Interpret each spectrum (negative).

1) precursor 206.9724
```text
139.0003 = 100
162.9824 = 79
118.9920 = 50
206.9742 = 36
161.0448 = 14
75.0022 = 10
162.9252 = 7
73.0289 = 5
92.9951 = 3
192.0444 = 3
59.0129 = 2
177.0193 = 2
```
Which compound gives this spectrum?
Mass differences fit CO2 to 162.9824. The spectrum may be mixed. Observed at 2.9 min. Energy setting: 40.

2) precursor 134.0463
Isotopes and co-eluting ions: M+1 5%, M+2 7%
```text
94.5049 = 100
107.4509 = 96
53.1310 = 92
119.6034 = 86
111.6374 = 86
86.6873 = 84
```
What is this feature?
Ion formula C4H8NO4-; adduct and structure open. Possibly formed in the source. Some main peaks are unassigned, so the spectrum may be mixed. Observed at 2.9 min. Energy setting: 40.

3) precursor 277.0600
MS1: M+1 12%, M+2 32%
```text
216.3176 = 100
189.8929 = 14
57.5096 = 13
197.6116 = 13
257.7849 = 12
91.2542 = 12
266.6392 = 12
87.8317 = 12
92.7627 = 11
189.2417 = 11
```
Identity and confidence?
Ion formula probably C10H14ClN2O5-. Some main peaks are unassigned, so the spectrum may be mixed. Observed at 2.9 min. Energy setting: 40.

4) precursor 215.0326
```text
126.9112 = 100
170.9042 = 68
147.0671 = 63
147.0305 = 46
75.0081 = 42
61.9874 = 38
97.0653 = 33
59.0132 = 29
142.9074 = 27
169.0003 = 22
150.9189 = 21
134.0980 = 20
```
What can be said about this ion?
Unassigned. The spectrum may be mixed. Observed at 2.9 min. Energy setting: 40.

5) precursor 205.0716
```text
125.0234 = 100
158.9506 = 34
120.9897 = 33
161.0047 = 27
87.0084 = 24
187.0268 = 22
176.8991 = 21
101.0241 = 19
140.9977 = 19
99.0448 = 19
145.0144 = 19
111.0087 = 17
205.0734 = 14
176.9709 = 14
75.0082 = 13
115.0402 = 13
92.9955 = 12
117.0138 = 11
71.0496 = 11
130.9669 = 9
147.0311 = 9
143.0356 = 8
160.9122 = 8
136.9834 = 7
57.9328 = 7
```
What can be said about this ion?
Ion formula probably C8H13O6-. Estimated probability 0.60. The spectrum may be mixed. Observed at 2.9 min. Energy setting: 40.
Fragment ions: 125.0234 C6H5O3- loss of C2H8O3 | 115.0402 C5H7O3- loss of C3H6O3 | 111.0087 C5H3O3- loss of C3H10O3 | 101.0241 C4H5O3- loss of C4H8O3 | 99.0448 C5H7O2- loss of C3H6O4 | 87.0084 C3H3O3- loss of C5H10O3 | 75.0082 C2H3O3- loss of C6H10O3 | 71.0496 C4H7O- loss of C4H6O5

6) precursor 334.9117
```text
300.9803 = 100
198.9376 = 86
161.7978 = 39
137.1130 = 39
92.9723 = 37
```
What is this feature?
Reads as inorganic or metal-containing ion. Estimated probability 0.65. The spectrum may be mixed. Observed at 2.9 min. Energy setting: 40.

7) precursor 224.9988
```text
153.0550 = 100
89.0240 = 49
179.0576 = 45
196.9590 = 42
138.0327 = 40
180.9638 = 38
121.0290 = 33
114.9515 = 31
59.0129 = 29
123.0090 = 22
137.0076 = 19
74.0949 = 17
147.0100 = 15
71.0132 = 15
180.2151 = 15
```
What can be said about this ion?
No confident match or formula. The spectrum may be mixed. Observed at 2.9 min. Energy setting: 40.

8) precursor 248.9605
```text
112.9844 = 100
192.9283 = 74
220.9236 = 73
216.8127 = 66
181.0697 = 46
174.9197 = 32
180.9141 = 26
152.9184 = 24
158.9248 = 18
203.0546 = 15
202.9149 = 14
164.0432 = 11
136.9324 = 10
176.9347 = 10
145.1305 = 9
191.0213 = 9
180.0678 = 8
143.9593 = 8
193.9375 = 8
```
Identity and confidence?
Reads as inorganic or metal-containing ion. Estimated probability 0.80. The spectrum may be mixed. Observed at 2.9 min. Energy setting: 40.

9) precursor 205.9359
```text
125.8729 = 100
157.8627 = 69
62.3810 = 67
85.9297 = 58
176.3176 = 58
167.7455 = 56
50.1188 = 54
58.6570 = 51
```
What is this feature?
Reads as inorganic or metal-containing ion. This scan alone may not settle the call. Estimated probability 0.78. Observed at 2.9 min. Energy setting: 40.

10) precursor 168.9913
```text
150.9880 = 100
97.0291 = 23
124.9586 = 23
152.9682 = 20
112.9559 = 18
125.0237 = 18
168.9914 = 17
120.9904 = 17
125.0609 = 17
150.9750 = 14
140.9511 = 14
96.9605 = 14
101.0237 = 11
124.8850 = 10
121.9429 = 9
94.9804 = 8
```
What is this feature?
Reads as metal adduct ion. Estimated probability 0.63. The spectrum may be mixed. Observed at 2.9 min. Energy setting: 40.

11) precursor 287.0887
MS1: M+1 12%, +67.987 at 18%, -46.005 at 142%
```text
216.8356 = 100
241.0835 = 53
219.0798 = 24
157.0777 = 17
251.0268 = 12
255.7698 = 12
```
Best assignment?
Ion formula probably C11H15N2O7-. This scan alone may not settle the call. Some main peaks are unassigned, so the spectrum may be mixed. Observed at 2.9 min. Energy setting: 40.

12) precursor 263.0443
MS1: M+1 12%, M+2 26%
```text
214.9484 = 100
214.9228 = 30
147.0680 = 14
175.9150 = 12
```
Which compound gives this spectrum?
Reads as inorganic or metal-containing ion. Estimated probability 0.65. Observed at 2.9 min. Energy setting: 40.

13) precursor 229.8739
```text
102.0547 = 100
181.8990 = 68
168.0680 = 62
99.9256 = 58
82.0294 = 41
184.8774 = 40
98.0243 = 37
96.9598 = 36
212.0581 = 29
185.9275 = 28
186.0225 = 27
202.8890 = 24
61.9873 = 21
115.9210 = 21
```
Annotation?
Unknown. The spectrum may be mixed. Observed at 3.0 min. Energy setting: 40.

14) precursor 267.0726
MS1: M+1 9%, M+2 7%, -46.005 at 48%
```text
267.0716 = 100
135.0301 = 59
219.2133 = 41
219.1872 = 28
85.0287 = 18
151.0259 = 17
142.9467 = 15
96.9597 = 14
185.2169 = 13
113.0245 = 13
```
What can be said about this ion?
Mass differences fit C5H8O4 to 135.0301. Observed at 3.0 min. Energy setting: 40.

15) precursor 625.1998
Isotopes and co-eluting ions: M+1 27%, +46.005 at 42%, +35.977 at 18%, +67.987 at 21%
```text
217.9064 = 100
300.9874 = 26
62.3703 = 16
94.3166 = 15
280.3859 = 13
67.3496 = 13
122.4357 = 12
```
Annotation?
Ion formula probably C25H37O18-. This scan alone may not settle the call. Some main peaks are unassigned, so the spectrum may be mixed. Observed at 3.0 min. Energy setting: 40.

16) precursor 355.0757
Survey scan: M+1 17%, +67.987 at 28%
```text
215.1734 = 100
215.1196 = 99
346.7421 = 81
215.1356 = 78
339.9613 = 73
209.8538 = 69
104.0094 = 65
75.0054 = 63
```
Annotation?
Ion formula probably C12H16N2NaO9-. Another ion of the same compound would help confirm this. Some main peaks are unassigned, so the spectrum may be mixed. Observed at 3.0 min. Energy setting: 40.

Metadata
Sample origin: Triticum aestivum
MS platform: Thermo Q Exactive HF-X Orbitrap
Preparation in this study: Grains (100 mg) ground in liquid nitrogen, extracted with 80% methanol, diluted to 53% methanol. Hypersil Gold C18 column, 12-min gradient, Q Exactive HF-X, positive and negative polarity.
Sample metadata: extract: 80% methanol; method: negative polarity, C18; material: grain; strain: Zhengmai 7698; chromatography: Reversed phase; Thermo Hypersil GOLD C18 (100 x 2.1mm, 1.9um)
Title: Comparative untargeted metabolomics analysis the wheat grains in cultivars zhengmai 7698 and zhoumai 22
